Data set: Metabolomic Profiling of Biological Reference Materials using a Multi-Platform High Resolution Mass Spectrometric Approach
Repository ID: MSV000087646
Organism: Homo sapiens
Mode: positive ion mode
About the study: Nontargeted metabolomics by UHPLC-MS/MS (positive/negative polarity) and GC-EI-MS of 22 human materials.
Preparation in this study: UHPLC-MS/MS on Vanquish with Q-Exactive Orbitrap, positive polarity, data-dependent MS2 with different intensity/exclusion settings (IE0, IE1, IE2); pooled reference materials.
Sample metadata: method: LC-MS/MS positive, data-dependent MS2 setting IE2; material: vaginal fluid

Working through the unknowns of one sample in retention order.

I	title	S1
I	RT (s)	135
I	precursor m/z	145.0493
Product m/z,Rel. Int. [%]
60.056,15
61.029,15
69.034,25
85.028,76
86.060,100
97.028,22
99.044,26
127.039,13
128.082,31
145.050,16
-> Composition C6H9O4+; not identified further.
Peak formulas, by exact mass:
  61.029 C2H5O2+
  69.034 C4H5O+
  85.028 C4H5O2+
  97.028 C5H5O2+
  99.044 C5H7O2+
  127.039 C6H7O3+
  145.050 precursor

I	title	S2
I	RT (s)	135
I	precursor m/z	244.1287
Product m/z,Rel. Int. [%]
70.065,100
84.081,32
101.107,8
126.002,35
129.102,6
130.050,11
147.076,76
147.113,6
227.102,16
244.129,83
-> Likely Pro-Gln, NC(=O)CCC(NC(=O)C1CCCN1)C(=O)O or a close isomer (C10H17N3O4, [M+H]+).
Peak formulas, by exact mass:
  70.065 C4H8N+
  84.081 C5H10N+
  101.107 C5H13N2+
  129.102 C6H13N2O+
  130.050 C5H8NO3+
  147.076 C5H11N2O3+
  147.113 C6H15N2O2+
  227.102 C10H15N2O4+
  244.129 precursor
Candidates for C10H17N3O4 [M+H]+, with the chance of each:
  Pro-Gln, NC(=O)CCC(NC(=O)C1CCCN1)C(=O)O 0.39
  none of these 0.61

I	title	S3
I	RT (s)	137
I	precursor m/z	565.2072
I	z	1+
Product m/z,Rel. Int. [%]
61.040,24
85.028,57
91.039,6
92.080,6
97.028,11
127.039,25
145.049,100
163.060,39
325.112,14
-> Tentative composition C19H37N2O17+. Another ion of the same compound would help confirm this.
Peak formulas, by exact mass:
  85.028 C4H5O2+
  91.039 C3H7O3+
  97.028 C5H5O2+
  127.039 C6H7O3+
  145.049 C6H9O4+
  163.060 C6H11O5+
  325.112 C12H21O10+

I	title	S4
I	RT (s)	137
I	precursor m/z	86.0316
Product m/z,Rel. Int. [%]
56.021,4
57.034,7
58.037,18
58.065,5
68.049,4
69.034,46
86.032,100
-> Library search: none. No confident formula. Losses from the precursor: CO to 58.037.

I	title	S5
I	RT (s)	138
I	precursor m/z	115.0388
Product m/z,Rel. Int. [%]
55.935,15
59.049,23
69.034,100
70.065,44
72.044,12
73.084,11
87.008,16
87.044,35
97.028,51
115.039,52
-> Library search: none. No confident formula. Losses from the precursor: H2O to 97.028, CO to 87.044, C2H4 to 87.008, CH2O2 to 69.034. Low-mass fragments fit 97.028 C5H5O2+, 87.044 C4H7O2+, 87.008 C3H3O3+, 69.034 C4H5O+, 59.049 C3H7O+.

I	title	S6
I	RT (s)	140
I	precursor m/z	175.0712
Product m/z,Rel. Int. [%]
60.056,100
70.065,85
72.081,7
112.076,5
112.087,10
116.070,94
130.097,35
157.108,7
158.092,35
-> Composition C6H11N2O4+; not identified further.

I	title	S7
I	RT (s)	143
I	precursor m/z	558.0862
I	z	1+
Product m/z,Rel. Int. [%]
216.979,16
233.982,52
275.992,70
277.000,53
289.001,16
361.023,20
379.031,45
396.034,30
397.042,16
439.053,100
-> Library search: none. No confident formula. Losses from the precursor: C6H10O5 to 396.034, C12H20O10 to 233.982.

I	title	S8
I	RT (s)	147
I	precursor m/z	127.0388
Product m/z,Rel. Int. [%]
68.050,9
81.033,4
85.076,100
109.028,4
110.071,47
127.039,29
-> Composition C6H7O3+; not identified further. This scan alone may not settle the call. Much of the strong signal is not assigned to this ion.

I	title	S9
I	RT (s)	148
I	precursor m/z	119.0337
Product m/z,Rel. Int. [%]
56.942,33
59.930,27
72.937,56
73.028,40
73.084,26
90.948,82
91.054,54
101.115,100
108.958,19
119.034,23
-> Ion C4H7O4+, likely [M+H]+ of C4H6O4; structure open.

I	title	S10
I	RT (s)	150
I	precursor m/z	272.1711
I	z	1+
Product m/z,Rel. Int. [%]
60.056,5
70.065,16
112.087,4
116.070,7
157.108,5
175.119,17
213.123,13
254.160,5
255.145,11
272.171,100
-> Tentatively Prolylarginine, N=C(N)NCCCC(NC(=O)C1CCCN1)C(=O)O or a related isomer (C11H21N5O3, [M+H]+). Likely class: Carboxylic acids and derivatives.
Peak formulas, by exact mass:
  70.065 C4H8N+
  112.087 C5H10N3+
  116.070 C5H10NO2+
  157.108 C6H13N4O+
  175.119 C6H15N4O2+
  213.123 C10H17N2O3+
  254.160 C11H20N5O2+
  255.145 C11H19N4O3+
  272.171 precursor
Candidates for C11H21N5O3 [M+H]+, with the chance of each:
  Prolylarginine, N=C(N)NCCCC(NC(=O)C1CCCN1)C(=O)O 0.51
  none of these 0.49

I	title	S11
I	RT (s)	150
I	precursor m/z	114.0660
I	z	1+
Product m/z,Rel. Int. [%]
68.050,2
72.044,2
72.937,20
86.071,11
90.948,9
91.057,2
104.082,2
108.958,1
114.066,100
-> Composition C4H8N3O+; not identified further. This scan alone may not settle the call.

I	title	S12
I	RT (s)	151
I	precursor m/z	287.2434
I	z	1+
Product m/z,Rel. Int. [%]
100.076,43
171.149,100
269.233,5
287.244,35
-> [M+H]+ of C14H30N4O2, probably N1,N12-Diacetylspermine, CC(=O)NCCCNCCCCNCCCNC(C)=O. Likely class: Carboximidic acids and derivatives.
Peak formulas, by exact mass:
  100.076 C5H10NO+
  171.149 C9H19N2O+
  269.233 C14H29N4O+
  287.244 precursor
Candidates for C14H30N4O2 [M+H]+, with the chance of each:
  N1,N12-Diacetylspermine, CC(=O)NCCCNCCCCNCCCNC(C)=O 0.72
  none of these 0.28

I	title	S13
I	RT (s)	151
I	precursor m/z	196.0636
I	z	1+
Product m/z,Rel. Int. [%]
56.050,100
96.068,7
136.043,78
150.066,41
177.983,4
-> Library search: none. No confident formula. Losses from the precursor: C2H4O2 to 136.043. Low-mass fragments fit 56.050 C3H6N+.

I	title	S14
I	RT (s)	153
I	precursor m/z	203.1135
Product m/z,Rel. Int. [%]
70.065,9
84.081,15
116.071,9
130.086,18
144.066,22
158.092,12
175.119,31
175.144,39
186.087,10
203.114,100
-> Composition C7H15N4O3+; not identified further. Likely class: Carboxylic acids and derivatives. This scan alone may not settle the call.
Peak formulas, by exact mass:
  70.065 C4H8N+
  84.081 C5H10N+
  116.071 C5H10NO2+
  130.086 C6H12NO2+
  144.066 C6H10NO3+
  158.092 C6H12N3O2+
  175.119 C6H15N4O2+
  186.087 C7H12N3O3+
  203.114 precursor

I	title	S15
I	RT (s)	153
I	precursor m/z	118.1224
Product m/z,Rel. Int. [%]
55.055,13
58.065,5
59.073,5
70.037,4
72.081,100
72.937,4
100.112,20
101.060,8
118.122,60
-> [M+H]+ of C6H15NO, probably N,N-Diethylethanolamine, CCN(CC)CCO. Likely class: Organonitrogen compounds.
Peak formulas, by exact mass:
  55.055 C4H7+
  58.065 C3H8N+
  72.081 C4H10N+
  100.112 C6H14N+
  118.122 precursor
Candidates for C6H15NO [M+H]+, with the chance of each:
  N,N-Diethylethanolamine, CCN(CC)CCO 0.79
  none of these 0.21

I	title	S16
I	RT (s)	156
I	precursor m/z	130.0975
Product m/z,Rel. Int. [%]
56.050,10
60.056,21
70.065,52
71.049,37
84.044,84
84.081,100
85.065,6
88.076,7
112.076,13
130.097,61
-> Composition C5H12N3O+; not identified further.
Peak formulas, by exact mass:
  56.050 C3H6N+
  70.065 C4H8N+
  71.049 C4H7O+
  84.044 C4H6NO+
  88.076 C4H10NO+
  130.097 precursor
Candidates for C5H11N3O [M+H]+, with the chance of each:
  4-guanidinobutanal, N=C(N)NCCCC=O 0.24
  2-hydroxypyrrolidine-1-carboximidamide, N=C(N)N1CCCC1O 0.04
  none of these 0.72

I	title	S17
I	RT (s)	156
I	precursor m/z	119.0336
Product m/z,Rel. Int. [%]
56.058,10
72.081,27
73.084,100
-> Composition C4H7O4+; not identified further. This scan alone may not settle the call. Much of the strong signal is not assigned to this ion.

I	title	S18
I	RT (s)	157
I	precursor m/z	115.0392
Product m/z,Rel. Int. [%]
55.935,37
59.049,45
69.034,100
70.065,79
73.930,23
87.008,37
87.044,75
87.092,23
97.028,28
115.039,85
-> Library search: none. No confident formula. Losses from the precursor: H2O to 97.028, CO to 87.044, C2H4 to 87.008, CH2O2 to 69.034. Low-mass fragments fit 97.028 C5H5O2+, 87.044 C4H7O2+, 87.008 C3H3O3+, 69.034 C4H5O+, 59.049 C3H7O+.

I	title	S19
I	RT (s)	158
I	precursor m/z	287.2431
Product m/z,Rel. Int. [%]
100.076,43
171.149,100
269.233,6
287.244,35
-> [M+H]+ of C14H30N4O2, probably N1,N12-Diacetylspermine, CC(=O)NCCCNCCCCNCCCNC(C)=O.
Peak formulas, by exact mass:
  100.076 C5H10NO+
  171.149 C9H19N2O+
  269.233 C14H29N4O+
  287.244 precursor
Candidates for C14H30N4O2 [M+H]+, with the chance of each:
  N1,N12-Diacetylspermine, CC(=O)NCCCNCCCCNCCCNC(C)=O 0.72
  none of these 0.28

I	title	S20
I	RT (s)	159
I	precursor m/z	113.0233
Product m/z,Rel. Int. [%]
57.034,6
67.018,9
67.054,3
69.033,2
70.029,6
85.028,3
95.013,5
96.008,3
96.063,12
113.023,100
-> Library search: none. No confident formula. Losses from the precursor: H2O to 95.013, CO to 85.028, CO2 to 69.033, CH2O2 to 67.018. Low-mass fragments fit 95.013 C5H3O2+, 85.028 C4H5O2+, 69.033 C4H5O+, 67.018 C4H3O+, 57.034 C3H5O+.

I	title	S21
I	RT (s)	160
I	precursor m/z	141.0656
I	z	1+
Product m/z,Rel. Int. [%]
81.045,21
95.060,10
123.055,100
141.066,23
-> [M+H]+ of C6H8N2O2; best candidate, uncertain: imidazole propionate, O=C(O)CCc1c[nH]cn1. Likely class: Azoles.
Peak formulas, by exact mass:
  81.045 C4H5N2+
  95.060 C5H7N2+
  123.055 C6H7N2O+
  141.066 precursor
Candidates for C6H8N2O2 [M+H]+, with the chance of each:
  imidazole propionate, O=C(O)CCc1c[nH]cn1 0.53
  2-(1,2-dihydropyrazin-2-yl)acetic acid, O=C(O)CC1C=NC=CN1 0.05
  none of these 0.42

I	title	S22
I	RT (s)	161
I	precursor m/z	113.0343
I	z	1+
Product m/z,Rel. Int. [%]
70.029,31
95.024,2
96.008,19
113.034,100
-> [M+H]+ of C4H4N2O2, probably Uracil, O=c1cc[nH]c(=O)[nH]1.
Peak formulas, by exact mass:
  70.029 C3H4NO+
  95.024 C4H3N2O+
  96.008 C4H2NO2+
  113.034 precursor
Candidates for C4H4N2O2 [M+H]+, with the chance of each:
  Uracil, O=c1cc[nH]c(=O)[nH]1 0.80
  none of these 0.20

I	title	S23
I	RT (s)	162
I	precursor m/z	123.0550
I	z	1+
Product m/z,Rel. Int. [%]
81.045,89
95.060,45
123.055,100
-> [M+H-H2O]+ of C6H8N2O2, probably imidazole propionate, O=C(O)CCc1c[nH]cn1. Likely class: Azoles.
Peak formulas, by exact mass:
  81.045 C4H5N2+
  95.060 C5H7N2+
  123.055 precursor
Candidates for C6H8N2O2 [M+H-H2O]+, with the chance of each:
  imidazole propionate, O=C(O)CCc1c[nH]cn1 0.81
  none of these 0.19

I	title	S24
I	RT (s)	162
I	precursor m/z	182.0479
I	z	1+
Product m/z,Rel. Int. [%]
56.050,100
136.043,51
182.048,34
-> Likely methionine sulfone, CS(=O)(=O)CCC(N)C(=O)O or a close isomer (C5H11NO4S, [M+H]+). Likely class: Carboxylic acids and derivatives.
Peak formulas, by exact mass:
  56.050 C3H6N+
  136.043 C4H10NO2S+
  182.048 precursor
Candidates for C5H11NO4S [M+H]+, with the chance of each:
  methionine sulfone, CS(=O)(=O)CCC(N)C(=O)O 0.43
  none of these 0.57

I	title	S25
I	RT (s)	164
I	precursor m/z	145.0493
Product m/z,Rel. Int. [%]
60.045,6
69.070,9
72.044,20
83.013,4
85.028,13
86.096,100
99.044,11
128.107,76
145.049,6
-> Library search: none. No confident formula. Losses from the precursor: CH2O2 to 99.044, C2H4O2 to 85.028. Low-mass fragments fit 99.044 C5H7O2+, 85.028 C4H5O2+, 72.044 C3H6NO+, 69.070 C5H9+.

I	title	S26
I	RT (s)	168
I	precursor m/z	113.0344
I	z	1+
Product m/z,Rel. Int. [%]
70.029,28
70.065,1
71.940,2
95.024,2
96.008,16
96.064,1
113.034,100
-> [M+H]+ of C4H4N2O2, probably Uracil, O=c1cc[nH]c(=O)[nH]1. Likely class: Diazines.
Peak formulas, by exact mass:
  70.029 C3H4NO+
  95.024 C4H3N2O+
  96.008 C4H2NO2+
  113.034 precursor
Candidates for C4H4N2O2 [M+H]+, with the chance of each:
  Uracil, O=c1cc[nH]c(=O)[nH]1 0.78
  none of these 0.22

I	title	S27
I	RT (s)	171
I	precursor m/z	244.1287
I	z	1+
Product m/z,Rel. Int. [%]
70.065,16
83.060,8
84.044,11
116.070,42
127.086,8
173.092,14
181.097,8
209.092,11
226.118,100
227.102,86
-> Tentatively glutaminylproline, NC(=O)CCC(N)C(=O)N1CCCC1C(=O)O or a related isomer (C10H17N3O4, [M+H]+).
Peak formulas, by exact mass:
  70.065 C4H8N+
  83.060 C4H7N2+
  84.044 C4H6NO+
  116.070 C5H10NO2+
  127.086 C6H11N2O+
  173.092 C7H13N2O3+
  181.097 C9H13N2O2+
  209.092 C10H13N2O3+
  226.118 C10H16N3O3+
  227.102 C10H15N2O4+
Candidates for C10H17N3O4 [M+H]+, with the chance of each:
  glutaminylproline, NC(=O)CCC(N)C(=O)N1CCCC1C(=O)O 0.60
  none of these 0.40

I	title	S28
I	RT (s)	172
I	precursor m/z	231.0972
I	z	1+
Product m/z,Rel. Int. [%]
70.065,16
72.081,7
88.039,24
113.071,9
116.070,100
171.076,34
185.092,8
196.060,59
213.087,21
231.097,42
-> Likely Aspartyl-proline, NC(CC(=O)O)C(=O)N1CCCC1C(=O)O or a close isomer (C9H14N2O5, [M+H]+). Likely class: Carboxylic acids and derivatives.
Peak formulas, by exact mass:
  70.065 C4H8N+
  72.081 C4H10N+
  88.039 C3H6NO2+
  113.071 C5H9N2O+
  116.070 C5H10NO2+
  171.076 C7H11N2O3+
  185.092 C8H13N2O3+
  196.060 C9H10NO4+
  213.087 C9H13N2O4+
  231.097 precursor
Candidates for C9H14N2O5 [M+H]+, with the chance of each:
  Aspartyl-proline, NC(CC(=O)O)C(=O)N1CCCC1C(=O)O 0.70
  none of these 0.30

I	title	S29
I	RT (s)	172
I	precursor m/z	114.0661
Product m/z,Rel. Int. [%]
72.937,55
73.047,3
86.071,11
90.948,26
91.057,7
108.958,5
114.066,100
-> Composition C4H8N3O+; not identified further. This scan alone may not settle the call.

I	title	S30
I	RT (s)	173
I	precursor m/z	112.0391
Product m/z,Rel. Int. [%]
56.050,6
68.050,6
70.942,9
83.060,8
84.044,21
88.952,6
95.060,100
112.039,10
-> Ion C5H6NO2+, likely [M+H]+ of C5H5NO2; structure open. Much of the strong signal is not assigned to this ion.
